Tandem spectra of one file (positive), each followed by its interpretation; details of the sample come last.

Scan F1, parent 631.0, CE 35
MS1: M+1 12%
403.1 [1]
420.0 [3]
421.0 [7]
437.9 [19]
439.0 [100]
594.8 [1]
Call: Likely inorganic or metal-containing ion. A better scan would help confirm this. (p = 0.78). Retention time: 633 s.

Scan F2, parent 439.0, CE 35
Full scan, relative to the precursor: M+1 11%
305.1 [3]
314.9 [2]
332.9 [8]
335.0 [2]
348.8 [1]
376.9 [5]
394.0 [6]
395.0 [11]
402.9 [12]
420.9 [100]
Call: Likely inorganic or metal-containing ion. A better scan would help confirm this. (p = 0.78). Retention time: 634 s.

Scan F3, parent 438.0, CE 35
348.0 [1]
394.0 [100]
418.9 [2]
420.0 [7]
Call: Likely inorganic or metal-containing ion. A better scan would help confirm this. (p = 0.78). Retention time: 634 s.

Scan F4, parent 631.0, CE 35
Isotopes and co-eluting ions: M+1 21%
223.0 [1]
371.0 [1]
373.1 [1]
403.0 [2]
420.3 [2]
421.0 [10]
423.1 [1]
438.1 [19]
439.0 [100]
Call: Likely inorganic or metal-containing ion. A better scan would help confirm this. (p = 0.78). Retention time: 635 s.

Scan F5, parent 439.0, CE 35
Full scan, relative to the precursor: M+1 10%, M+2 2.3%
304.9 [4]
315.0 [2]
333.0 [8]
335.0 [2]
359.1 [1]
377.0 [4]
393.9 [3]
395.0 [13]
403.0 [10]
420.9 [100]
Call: Likely inorganic or metal-containing ion. (p = 0.80). Retention time: 636 s.

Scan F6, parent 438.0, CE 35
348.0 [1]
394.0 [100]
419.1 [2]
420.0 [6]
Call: Likely inorganic or metal-containing ion. A better scan would help confirm this. (p = 0.78). Retention time: 636 s.

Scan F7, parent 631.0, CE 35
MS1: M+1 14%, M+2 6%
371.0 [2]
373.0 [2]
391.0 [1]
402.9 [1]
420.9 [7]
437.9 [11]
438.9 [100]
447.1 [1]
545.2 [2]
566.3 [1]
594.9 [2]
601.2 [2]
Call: Likely inorganic or metal-containing ion. A better scan would help confirm this. (p = 0.78). Retention time: 636 s.

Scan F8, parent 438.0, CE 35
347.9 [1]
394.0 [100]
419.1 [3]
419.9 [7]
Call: Likely inorganic or metal-containing ion. A better scan would help confirm this. (p = 0.78). Retention time: 637 s.

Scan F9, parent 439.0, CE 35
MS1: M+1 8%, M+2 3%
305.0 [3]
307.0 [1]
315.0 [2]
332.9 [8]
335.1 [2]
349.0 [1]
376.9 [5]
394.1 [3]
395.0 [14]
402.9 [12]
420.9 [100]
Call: Likely inorganic or metal-containing ion. A better scan would help confirm this. (p = 0.78). Retention time: 638 s.

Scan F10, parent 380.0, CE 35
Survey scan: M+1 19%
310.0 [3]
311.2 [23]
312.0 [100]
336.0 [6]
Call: Likely inorganic or metal-containing ion. A better scan would help confirm this. (p = 0.78). Retention time: 638 s.

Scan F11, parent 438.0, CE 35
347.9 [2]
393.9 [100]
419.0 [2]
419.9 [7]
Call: Likely inorganic or metal-containing ion. (p = 0.65). Retention time: 639 s.

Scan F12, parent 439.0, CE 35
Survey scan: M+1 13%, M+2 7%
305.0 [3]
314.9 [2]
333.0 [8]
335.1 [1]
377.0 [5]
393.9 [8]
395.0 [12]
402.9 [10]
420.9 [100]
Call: Likely inorganic or metal-containing ion. A better scan would help confirm this. (p = 0.78). Retention time: 639 s.

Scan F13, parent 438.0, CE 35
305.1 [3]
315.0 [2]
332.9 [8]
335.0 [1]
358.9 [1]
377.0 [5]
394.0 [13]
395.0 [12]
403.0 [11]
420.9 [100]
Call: Likely inorganic or metal-containing ion. (p = 0.65). Retention time: 641 s.

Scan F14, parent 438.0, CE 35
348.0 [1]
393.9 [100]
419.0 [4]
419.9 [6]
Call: Likely inorganic or metal-containing ion. A better scan would help confirm this. (p = 0.78). Retention time: 641 s.

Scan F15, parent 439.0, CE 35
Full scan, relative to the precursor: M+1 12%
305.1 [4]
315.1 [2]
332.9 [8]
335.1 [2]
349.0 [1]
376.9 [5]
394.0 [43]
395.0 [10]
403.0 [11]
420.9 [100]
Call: Likely inorganic or metal-containing ion. (p = 0.65). Retention time: 643 s.

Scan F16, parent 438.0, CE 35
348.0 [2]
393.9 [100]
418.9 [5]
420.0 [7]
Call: Likely inorganic or metal-containing ion. (p = 0.65). Retention time: 643 s.

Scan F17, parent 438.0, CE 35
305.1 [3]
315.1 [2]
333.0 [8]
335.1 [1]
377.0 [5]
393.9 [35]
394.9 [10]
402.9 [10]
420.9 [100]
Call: Likely inorganic or metal-containing ion. (p = 0.65). Retention time: 644 s.

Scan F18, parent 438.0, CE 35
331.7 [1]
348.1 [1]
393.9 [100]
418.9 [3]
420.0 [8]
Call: Likely inorganic or metal-containing ion. (p = 0.65). Retention time: 645 s.

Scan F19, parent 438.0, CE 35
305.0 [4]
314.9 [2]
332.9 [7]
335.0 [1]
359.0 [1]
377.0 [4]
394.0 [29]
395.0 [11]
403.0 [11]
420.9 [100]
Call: Likely inorganic or metal-containing ion. (p = 0.80). Retention time: 646 s.

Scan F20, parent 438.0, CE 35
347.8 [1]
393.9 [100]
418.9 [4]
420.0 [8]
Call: Likely inorganic or metal-containing ion. A better scan would help confirm this. (p = 0.78). Retention time: 646 s.

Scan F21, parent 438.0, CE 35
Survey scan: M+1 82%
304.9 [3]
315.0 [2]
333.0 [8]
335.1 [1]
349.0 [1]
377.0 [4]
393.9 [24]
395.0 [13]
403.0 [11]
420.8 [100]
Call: Likely inorganic or metal-containing ion. (p = 0.65). Retention time: 648 s.

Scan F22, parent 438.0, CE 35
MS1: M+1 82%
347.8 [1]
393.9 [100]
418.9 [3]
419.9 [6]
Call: Likely inorganic or metal-containing ion. A better scan would help confirm this. (p = 0.78). Retention time: 648 s.

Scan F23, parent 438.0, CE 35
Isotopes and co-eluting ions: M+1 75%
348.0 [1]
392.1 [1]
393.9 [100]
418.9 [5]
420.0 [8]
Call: Likely inorganic or metal-containing ion. A better scan would help confirm this. (p = 0.78). Retention time: 650 s.

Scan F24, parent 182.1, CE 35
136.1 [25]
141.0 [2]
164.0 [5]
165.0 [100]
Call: Ion formula C9H12NO3+; adduct and structure open. A better scan would help confirm this. Retention time: 652 s.

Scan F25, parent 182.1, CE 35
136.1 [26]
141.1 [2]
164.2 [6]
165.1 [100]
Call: Ion formula probably C9H12NO3+. A better scan would help confirm this. Retention time: 653 s.

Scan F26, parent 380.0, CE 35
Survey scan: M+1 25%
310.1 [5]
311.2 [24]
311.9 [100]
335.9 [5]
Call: Likely inorganic or metal-containing ion. (p = 0.65). Retention time: 656 s.

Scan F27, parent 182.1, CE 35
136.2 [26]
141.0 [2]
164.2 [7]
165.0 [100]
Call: Ion formula probably C9H12NO3+. A better scan would help confirm this. Retention time: 657 s.

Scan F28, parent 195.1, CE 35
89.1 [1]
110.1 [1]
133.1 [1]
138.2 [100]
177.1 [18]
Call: Ion formula probably C8H11N4O2+. A better scan would help confirm this. Retention time: 658 s.

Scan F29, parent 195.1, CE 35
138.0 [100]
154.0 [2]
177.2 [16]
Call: Ion formula probably C8H11N4O2+. A better scan would help confirm this. Retention time: 660 s.

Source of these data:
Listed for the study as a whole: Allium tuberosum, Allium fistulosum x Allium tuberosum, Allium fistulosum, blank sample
MS platform: LTQ-FT (Thermo Fisher Scientific)
This injection: organism: Allium fistulosum x Allium tuberosum; cultivar: Nakamidori; tissue: leaf
Dataset: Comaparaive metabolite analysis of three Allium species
